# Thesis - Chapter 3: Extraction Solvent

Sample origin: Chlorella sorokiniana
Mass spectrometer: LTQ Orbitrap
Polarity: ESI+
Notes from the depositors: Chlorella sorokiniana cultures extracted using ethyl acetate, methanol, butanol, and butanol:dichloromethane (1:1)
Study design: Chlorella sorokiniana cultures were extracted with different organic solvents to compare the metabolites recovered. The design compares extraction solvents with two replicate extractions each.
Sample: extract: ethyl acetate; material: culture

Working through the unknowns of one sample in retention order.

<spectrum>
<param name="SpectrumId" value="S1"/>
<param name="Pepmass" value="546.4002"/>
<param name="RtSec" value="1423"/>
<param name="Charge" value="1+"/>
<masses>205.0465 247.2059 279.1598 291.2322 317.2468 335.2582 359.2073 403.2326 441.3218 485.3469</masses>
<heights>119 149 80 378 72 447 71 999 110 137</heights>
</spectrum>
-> Ranked ion formulas (unconfirmed): C29H56NO8+ (71% of fragment height).

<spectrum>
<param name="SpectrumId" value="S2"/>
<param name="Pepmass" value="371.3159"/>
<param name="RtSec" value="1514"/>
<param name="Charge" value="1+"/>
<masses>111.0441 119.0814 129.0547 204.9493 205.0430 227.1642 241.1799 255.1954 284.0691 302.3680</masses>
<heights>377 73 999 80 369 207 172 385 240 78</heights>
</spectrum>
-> Small ions: 129.0547 C6H9O3+, 119.0814 C4H11N2O2+, 111.0441 C6H7O2+. Ranked ion formulas (unconfirmed): C22H43O4+ (41% of fragment height).

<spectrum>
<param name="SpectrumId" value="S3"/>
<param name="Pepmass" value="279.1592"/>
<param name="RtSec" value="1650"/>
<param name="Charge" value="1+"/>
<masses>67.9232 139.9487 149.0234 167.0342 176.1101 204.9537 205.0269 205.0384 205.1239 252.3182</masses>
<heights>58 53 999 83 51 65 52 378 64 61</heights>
<ann>"" "" "" "C8H7O4+" "" "" "" "" "" ""</ann>
</spectrum>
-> Best ion formula, uncertain: C16H23O4+. This scan alone may not settle the call. Estimated probability 0.70.

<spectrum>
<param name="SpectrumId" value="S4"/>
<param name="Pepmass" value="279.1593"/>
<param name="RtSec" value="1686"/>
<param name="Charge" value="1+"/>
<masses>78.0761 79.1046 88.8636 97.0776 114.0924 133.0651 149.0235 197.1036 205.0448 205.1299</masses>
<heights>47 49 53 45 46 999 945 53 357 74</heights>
<ann>"" "" "" "" "" "C9H9O+" "" "" "" ""</ann>
</spectrum>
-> Best ion formula, uncertain: C16H23O4+. This scan alone may not settle the call. Estimated probability 0.69.

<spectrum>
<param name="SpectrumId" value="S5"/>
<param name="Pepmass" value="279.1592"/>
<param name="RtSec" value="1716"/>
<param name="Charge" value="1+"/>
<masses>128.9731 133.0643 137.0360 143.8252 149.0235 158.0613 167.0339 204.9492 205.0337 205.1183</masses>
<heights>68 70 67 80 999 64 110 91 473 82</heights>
<ann>"" "C9H9O+" "" "" "" "" "C8H7O4+" "" "" ""</ann>
</spectrum>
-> Best ion formula, uncertain: C16H23O4+. Estimated probability 0.53.
Structure candidates for C16H22O4 [M+H]+, most likely first: Diisobutyl phthalate, CC(C)COC(=O)c1ccccc1C(=O)OCC(C)C, p=11%; something else, p=89%

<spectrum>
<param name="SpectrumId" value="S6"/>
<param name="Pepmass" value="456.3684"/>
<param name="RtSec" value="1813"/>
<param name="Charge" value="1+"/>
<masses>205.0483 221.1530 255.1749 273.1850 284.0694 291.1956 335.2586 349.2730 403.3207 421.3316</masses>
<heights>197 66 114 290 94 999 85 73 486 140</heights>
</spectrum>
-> Ion C26H50NO5+, likely [M+NH4]+ of C26H46O5; structure open. Some main peaks are unassigned, so the spectrum may be mixed.

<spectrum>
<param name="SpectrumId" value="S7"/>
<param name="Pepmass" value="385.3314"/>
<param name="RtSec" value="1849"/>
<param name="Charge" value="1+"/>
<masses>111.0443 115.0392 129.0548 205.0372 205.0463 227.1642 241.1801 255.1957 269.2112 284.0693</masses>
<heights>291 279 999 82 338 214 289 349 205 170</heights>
<ann>"C6H7O2+" "C5H7O3+" "C6H9O3+" "" "" "C13H23O3+" "C14H25O3+" "C15H27O3+" "C16H29O3+" ""</ann>
</spectrum>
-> Ion C23H45O4+, likely [M+H]+ of C23H44O4; structure open. Estimated probability 0.90.

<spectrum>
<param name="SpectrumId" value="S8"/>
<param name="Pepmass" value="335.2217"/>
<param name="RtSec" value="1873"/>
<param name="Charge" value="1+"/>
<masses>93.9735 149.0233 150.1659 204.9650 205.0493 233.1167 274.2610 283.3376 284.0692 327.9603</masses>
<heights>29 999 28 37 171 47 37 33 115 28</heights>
<ann>"" "" "" "" "" "C14H17O3+" "" "" "" ""</ann>
</spectrum>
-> [M+H]+ of C20H30O4; a weak lead is Dihexyl phthalate, CCCCCCOC(=O)c1ccccc1C(=O)OCCCCCC or something close to it. Likely class: Benzene and substituted derivatives. Estimated probability 0.61.
Structure candidates for C20H30O4 [M+H]+, most likely first: Dihexyl phthalate, CCCCCCOC(=O)c1ccccc1C(=O)OCCCCCC, p=30%; something else, p=70%
